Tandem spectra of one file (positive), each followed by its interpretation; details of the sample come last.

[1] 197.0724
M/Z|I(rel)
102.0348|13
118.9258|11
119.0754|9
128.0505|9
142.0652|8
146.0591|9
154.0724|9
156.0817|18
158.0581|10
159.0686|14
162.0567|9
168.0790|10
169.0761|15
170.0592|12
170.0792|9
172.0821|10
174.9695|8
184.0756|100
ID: By mass alone: 142.0652 C10H8N+, 128.0505 C9H6N+, 102.0348 C7H4N+. No confident formula. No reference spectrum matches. Eluted at 233 s.

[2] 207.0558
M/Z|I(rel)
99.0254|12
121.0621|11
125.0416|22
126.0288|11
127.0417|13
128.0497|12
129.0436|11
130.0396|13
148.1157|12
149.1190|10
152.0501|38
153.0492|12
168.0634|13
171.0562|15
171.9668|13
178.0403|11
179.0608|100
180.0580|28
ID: The ion is C13H7N2O+. Eluted at 290 s.

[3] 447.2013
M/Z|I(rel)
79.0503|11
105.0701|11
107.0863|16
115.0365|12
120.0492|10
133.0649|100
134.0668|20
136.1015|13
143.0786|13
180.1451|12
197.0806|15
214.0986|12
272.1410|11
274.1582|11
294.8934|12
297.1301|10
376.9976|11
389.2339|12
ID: Best ion formula, uncertain: C24H31O8+. Eluted at 323 s.
Peak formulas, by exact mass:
197.0806 = C10H13O4+
133.0649 = C9H9O+
107.0863 = C8H11+
105.0701 = C8H9+

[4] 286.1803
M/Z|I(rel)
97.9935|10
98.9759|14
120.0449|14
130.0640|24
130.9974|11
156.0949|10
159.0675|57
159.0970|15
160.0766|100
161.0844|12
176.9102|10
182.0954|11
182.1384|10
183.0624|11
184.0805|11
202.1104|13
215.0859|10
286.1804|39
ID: Likely formula C18H23NO2 ([M+H]+, ion C18H24NO2+). Eluted at 331 s.
Peak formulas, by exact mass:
286.1804 = C18H24NO2+ (precursor)
182.0954 = C13H12N+
160.0766 = C10H10NO+
130.0640 = C9H8N+
120.0449 = C7H6NO+

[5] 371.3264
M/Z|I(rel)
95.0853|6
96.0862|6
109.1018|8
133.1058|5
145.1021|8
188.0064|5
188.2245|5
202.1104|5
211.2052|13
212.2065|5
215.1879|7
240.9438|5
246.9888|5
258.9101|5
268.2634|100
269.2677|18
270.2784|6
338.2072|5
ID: The ion is C21H43N2O3+. A better scan would help confirm this. Eluted at 363 s.
Peak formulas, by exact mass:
270.2784 = C17H36NO+
268.2634 = C17H34NO+
211.2052 = C14H27O+
145.1021 = C11H13+
109.1018 = C8H13+
95.0853 = C7H11+

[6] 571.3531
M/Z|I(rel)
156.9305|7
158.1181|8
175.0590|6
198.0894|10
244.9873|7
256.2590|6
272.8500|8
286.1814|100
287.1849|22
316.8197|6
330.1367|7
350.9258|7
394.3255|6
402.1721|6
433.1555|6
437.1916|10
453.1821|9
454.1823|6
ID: Likely formula C18H23NO2 ([2M+H]+, ion C36H47N2O4+). This ion alone may not settle the call. Eluted at 364 s.
Peak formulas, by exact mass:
402.1721 = C25H24NO4+
286.1814 = C18H24NO2+
158.1181 = C8H16NO2+

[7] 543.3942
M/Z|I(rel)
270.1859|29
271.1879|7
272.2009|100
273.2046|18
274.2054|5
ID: Best ion formula, uncertain: C36H51N2O2+. Eluted at 377 s.
Peak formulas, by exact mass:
272.2009 = C18H26NO+
270.1859 = C18H24NO+

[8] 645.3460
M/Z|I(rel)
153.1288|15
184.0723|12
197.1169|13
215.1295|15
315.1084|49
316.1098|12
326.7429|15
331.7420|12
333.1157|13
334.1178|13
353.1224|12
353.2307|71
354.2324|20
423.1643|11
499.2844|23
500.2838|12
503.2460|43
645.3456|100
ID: Best ion formula, uncertain: C30H54NaO13+. Eluted at 377 s.
Candidates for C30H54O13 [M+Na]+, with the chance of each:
CCCCCCC(CC(=O)O)OC(=O)CC(CCCCCC)OC1OC(C)C(O)C(O)C1OC1OC(C)C(O)C(O)C1O (14%)
CCCCCCCC(CC(=O)OC(CCCCC)CC(=O)O)OC1OC(C)C(O)C(O)C1OC1OC(C)C(O)C(O)C1O (10%)
CCCCCCCC(CC(=O)O)OC(=O)CC(CCCCC)OC1OC(C)C(O)C(O)C1OC1OC(C)C(O)C(O)C1O (5%)
none of these (71%)
Peak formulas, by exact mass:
645.3456 = C30H54NaO13+ (precursor)
499.2844 = C24H44NaO9+
315.1084 = C14H19O8+
215.1295 = C11H19O4+
197.1169 = C11H17O3+
153.1288 = C10H17O+

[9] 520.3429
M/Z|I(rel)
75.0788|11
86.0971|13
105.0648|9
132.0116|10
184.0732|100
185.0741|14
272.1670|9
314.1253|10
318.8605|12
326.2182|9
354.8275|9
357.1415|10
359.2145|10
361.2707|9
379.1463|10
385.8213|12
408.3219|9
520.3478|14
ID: A weak lead: LPC 18:2, C26H50NO7P, [M+H]+. A better scan would help confirm this. Eluted at 385 s.
Peak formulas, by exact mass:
408.3219 = C21H47NO4P+
184.0732 = C5H15NO4P+
86.0971 = C5H12N+

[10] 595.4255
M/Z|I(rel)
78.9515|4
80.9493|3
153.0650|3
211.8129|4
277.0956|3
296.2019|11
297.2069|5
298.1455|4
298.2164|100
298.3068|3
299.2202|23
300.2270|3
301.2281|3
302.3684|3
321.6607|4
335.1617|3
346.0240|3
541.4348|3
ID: Best ion formula, uncertain: C40H55N2O2+. Eluted at 394 s.
Peak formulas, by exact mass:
298.2164 = C20H28NO+
296.2019 = C20H26NO+

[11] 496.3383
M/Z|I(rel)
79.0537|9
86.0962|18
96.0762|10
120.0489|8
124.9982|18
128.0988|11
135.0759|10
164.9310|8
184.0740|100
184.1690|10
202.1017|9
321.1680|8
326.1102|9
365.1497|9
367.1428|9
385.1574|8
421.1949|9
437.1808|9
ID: Best ion formula, uncertain: C24H51NO7P+. Eluted at 399 s.
Peak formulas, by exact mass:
184.1690 = C11H22NO+
184.0740 = C5H15NO4P+
86.0962 = C5H12N+
79.0537 = C6H7+

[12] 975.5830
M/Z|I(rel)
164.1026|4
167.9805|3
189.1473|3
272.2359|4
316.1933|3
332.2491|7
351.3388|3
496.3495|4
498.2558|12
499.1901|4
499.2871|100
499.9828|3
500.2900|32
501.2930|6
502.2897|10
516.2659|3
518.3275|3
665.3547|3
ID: Best ion formula, uncertain: C48H88NaO18+. This ion alone may not settle the call. Eluted at 404 s.

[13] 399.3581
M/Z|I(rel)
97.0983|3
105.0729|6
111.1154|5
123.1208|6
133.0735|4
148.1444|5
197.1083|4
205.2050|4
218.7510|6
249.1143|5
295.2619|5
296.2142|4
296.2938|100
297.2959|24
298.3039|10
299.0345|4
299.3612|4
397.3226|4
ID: [M+H]+ of C23H46N2O3; probably pendecamaine, CCCCCCCCCCCCCCCC(=O)NCCC[N+](C)(C)CC(=O)[O-] or a near isomer. A better scan would help confirm this. Eluted at 405 s.
Candidates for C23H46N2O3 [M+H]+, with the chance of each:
pendecamaine, CCCCCCCCCCCCCCCC(=O)NCCC[N+](C)(C)CC(=O)[O-] (76%)
none of these (24%)
Peak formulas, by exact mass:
296.2938 = C19H38NO+
295.2619 = C19H35O2+

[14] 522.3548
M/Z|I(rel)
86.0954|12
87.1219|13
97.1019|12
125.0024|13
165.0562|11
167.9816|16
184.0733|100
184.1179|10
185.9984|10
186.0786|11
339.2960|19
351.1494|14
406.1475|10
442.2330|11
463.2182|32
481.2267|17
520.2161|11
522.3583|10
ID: Best ion formula, uncertain: C26H53NO7P+. Likely class: Glycerophospholipids. Eluted at 411 s.
Peak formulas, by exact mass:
522.3583 = C26H53NO7P+ (precursor)
184.0733 = C5H15NO4P+
97.1019 = C7H13+
86.0954 = C5H12N+

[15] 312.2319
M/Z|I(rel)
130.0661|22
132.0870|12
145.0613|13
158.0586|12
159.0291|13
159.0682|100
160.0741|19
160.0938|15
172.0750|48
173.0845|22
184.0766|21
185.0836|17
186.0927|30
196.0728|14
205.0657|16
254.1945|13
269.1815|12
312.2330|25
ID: Likely formula C21H29NO ([M+H]+, ion C21H30NO+). Eluted at 423 s.

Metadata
Organism listed for the study: Homo sapiens
Instrument: maXis
Preparation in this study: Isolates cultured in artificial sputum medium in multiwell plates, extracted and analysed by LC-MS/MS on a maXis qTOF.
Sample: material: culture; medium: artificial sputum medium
Study: CF Strains ASM Media
